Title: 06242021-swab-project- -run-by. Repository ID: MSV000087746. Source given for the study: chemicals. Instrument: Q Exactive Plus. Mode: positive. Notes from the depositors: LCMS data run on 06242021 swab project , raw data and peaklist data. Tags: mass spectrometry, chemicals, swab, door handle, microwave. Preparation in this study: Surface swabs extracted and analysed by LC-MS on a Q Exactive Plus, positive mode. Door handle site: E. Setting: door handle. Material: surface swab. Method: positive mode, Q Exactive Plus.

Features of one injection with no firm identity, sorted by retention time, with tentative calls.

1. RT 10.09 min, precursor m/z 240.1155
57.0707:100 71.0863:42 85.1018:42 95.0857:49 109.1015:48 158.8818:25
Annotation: Ion formula probably C13H19ClNO+. Estimated probability 0.80.
Fragment ions: 109.1015 = C8H13+ | 95.0857 = C7H11+ | 85.1018 = C6H13+ | 71.0863 = C5H11+ | 57.0707 = C4H9+

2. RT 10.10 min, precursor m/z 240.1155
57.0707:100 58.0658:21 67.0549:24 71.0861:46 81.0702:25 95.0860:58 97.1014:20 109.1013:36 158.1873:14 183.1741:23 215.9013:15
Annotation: Ion formula probably C13H19ClNO+. Estimated probability 0.54.
Fragment ions: 109.1013 = C8H13+ | 97.1014 = C7H13+ | 95.0860 = C7H11+ | 81.0702 = C6H9+ | 71.0861 = C5H11+ | 67.0549 = C5H7+ | 58.0658 = C3H8N+ | 57.0707 = C4H9+

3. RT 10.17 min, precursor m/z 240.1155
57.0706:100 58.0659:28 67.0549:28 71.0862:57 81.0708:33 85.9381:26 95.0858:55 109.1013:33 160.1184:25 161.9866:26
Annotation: Ion formula probably C13H19ClNO+. Estimated probability 0.54.
Fragment ions: 109.1013 = C8H13+ | 95.0858 = C7H11+ | 81.0708 = C6H9+ | 71.0862 = C5H11+ | 67.0549 = C5H7+ | 58.0659 = C3H8N+ | 57.0706 = C4H9+

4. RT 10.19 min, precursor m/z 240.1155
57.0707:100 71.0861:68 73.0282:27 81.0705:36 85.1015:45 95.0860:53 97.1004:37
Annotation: Ion formula probably C13H19ClNO+. Estimated probability 0.80.
Fragment ions: 97.1004 = C7H13+ | 95.0860 = C7H11+ | 85.1015 = C6H13+ | 81.0705 = C6H9+ | 71.0861 = C5H11+ | 57.0707 = C4H9+

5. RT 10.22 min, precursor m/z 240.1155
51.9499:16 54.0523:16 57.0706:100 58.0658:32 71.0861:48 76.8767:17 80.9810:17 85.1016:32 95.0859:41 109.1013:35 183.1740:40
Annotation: Ion formula probably C13H19ClNO+. Estimated probability 0.54.
Fragment ions: 109.1013 = C8H13+ | 95.0859 = C7H11+ | 85.1016 = C6H13+ | 71.0861 = C5H11+ | 58.0658 = C3H8N+ | 57.0706 = C4H9+

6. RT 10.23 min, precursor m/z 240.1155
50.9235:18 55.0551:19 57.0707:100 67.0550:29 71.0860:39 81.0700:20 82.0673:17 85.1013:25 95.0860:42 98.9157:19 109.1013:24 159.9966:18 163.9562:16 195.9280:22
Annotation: Ion formula probably C13H19ClNO+. A better scan would help confirm this. Estimated probability 0.77.
Fragment ions: 109.1013 = C8H13+ | 95.0860 = C7H11+ | 85.1013 = C6H13+ | 81.0700 = C6H9+ | 71.0860 = C5H11+ | 67.0550 = C5H7+ | 57.0707 = C4H9+ | 55.0551 = C4H7+

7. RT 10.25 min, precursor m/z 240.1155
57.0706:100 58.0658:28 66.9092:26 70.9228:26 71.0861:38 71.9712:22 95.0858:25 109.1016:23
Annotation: Ion formula probably C13H19ClNO+. Estimated probability 0.78.
Fragment ions: 109.1016 = C8H13+ | 95.0858 = C7H11+ | 71.0861 = C5H11+ | 58.0658 = C3H8N+ | 57.0706 = C4H9+

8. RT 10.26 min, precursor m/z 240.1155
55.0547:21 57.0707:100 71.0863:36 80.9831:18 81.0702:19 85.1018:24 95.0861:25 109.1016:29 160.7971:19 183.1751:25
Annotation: Ion formula probably C13H19ClNO+. Estimated probability 0.80.
Fragment ions: 109.1016 = C8H13+ | 95.0861 = C7H11+ | 85.1018 = C6H13+ | 81.0702 = C6H9+ | 71.0863 = C5H11+ | 57.0707 = C4H9+ | 55.0547 = C4H7+

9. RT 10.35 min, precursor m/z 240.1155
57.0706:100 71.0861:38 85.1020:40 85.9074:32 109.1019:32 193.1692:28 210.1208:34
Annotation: Ion formula probably C13H19ClNO+. Estimated probability 0.59.
Fragment ions: 109.1019 = C8H13+ | 85.1020 = C6H13+ | 71.0861 = C5H11+ | 57.0706 = C4H9+

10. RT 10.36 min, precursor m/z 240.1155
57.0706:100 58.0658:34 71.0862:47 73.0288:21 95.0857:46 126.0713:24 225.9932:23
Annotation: Ion formula probably C13H19ClNO+. Estimated probability 0.62.
Fragment ions: 95.0857 = C7H11+ | 71.0862 = C5H11+ | 58.0658 = C3H8N+ | 57.0706 = C4H9+

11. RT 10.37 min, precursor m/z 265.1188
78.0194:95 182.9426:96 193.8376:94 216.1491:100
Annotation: Ion formula probably C13H17N2O4+. A better scan would help confirm this.

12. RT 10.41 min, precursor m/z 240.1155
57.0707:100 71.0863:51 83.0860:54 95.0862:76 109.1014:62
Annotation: Ion formula probably C13H19ClNO+. Estimated probability 0.78.
Fragment ions: 109.1014 = C8H13+ | 95.0862 = C7H11+ | 83.0860 = C6H11+ | 71.0863 = C5H11+ | 57.0707 = C4H9+

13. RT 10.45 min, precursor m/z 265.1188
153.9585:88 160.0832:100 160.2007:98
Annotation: Ion formula probably C13H17N2O4+. A better scan would help confirm this.

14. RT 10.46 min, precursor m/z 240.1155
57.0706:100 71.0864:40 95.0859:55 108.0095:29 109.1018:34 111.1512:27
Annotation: Ion formula probably C13H19ClNO+. Estimated probability 0.78.
Fragment ions: 109.1018 = C8H13+ | 95.0859 = C7H11+ | 71.0864 = C5H11+ | 57.0706 = C4H9+

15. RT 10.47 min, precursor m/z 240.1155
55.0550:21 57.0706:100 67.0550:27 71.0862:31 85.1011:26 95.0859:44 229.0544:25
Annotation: Ion formula probably C13H19ClNO+. Estimated probability 0.54.
Fragment ions: 95.0859 = C7H11+ | 85.1011 = C6H13+ | 71.0862 = C5H11+ | 67.0550 = C5H7+ | 57.0706 = C4H9+ | 55.0550 = C4H7+
